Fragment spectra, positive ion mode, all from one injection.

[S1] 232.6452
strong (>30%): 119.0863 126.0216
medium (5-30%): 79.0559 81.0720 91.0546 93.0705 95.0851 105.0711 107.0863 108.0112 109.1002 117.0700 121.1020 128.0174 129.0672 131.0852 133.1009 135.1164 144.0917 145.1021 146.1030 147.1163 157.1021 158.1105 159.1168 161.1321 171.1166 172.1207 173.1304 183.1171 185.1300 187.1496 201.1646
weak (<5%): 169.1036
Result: No confident formula. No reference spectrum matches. tR 5.3 min.

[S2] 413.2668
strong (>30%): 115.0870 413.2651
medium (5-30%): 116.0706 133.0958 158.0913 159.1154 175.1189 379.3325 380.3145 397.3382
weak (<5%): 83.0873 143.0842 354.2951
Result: Best ion formula, uncertain: C24H38NaO4+. A better scan would help confirm this. tR 6.0 min.

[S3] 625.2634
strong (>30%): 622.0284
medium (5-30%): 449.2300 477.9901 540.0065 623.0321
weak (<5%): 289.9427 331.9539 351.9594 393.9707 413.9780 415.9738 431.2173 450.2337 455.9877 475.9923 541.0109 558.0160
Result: Best ion formula, uncertain: C32H42NaO11+. This ion alone may not settle the call. Much of the strong signal is not assigned to this ion. tR 5.9 min.

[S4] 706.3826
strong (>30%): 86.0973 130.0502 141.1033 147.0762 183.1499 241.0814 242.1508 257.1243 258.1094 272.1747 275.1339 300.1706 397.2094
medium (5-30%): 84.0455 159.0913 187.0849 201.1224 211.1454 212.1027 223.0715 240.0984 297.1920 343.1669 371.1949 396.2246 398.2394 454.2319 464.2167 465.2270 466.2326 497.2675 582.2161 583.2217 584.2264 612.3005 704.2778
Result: Tentative formulas, best first: C36H49FN9O5+, score 0.84. The first would be C36H48FN9O5 as [M+H]+. Under C36H49FN9O5+: main product ions: 465.2270 C21H30FN6O5+, 398.2394 C18H32N5O5+, 397.2094 C19H25N8O2+, 396.2246 C18H30N5O5+, 300.1706 C17H22N3O2+, 297.1920 C14H25N4O3+, 272.1747 C9H19FN9+, 257.1243 C10H17N4O4+, 223.0715 C10H11N2O4+, 212.1027 C9H14N3O3+, 211.1454 C8H20FN2O3+, 183.1499 C10H19N2O+, 159.0913 C10H11N2+, 147.0762 C5H11N2O3+, 141.1033 C7H13N2O+, 130.0502 C5H8NO3+, 86.0973 C5H12N+, 84.0455 C4H6NO+. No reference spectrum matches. tR 4.5 min.

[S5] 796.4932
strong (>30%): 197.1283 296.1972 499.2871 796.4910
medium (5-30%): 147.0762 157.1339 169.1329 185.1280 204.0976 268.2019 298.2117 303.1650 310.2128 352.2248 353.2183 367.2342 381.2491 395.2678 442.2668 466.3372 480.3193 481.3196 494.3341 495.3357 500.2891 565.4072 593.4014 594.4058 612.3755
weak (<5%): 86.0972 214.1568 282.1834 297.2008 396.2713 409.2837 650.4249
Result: Small ions: 157.1339 C8H17N2O+, 147.0762 C5H11N2O3+. No confident formula. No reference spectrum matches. tR 4.2 min.

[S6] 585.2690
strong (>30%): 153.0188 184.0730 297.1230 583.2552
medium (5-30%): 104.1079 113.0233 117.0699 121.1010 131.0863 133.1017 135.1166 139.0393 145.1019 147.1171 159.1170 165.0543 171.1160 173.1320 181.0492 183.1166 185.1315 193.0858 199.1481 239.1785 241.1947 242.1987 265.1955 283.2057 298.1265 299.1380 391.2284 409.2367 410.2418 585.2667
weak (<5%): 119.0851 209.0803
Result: Precursor loses C6H8O6 to 409.2367. Small ions: 159.1170 C12H15+, 147.1171 C11H15+, 139.0393 C7H7O3+, 135.1166 C10H15+, 133.1017 C10H13+, 121.1010 C9H13+, 117.0699 C9H9+, 113.0233 C5H5O3+. No confident formula. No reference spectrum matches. tR 5.9 min.

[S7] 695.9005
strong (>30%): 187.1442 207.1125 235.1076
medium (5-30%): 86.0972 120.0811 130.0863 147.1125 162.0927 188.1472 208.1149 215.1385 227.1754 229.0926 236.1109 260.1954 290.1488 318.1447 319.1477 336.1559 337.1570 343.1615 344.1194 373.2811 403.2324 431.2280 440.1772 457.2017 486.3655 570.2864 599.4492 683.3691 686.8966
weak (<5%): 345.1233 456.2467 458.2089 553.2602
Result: Small ions: 147.1125 C6H15N2O2+, 130.0863 C6H12NO2+, 120.0811 C8H10N+. Possible markers: 120.0811 (phenylalanine immonium). No confident formula. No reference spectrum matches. tR 4.3 min.

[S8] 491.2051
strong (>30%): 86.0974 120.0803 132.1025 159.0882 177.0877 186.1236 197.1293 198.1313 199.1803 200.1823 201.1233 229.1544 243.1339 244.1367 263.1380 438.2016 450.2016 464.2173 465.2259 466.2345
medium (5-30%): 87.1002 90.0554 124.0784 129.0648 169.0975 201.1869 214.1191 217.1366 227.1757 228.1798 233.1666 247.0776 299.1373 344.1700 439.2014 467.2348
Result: Small ions: 169.0975 C8H13N2O2+, 132.1025 C6H14NO2+, 90.0554 C3H8NO2+. No confident formula. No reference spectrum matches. tR 4.2 min.

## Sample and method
Species: Kyphosus cinerascens
Acquired on: maXis
Preparation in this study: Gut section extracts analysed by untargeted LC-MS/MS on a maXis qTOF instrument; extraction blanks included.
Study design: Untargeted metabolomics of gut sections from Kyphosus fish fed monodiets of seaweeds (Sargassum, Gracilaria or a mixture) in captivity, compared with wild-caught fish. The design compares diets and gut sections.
Treatment: wild diet
Material: gut (foregut or midgut)
Setting: wild-caught
Title: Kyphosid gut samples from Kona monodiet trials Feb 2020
Tags: fish, seaweed, digestion, metabolomics
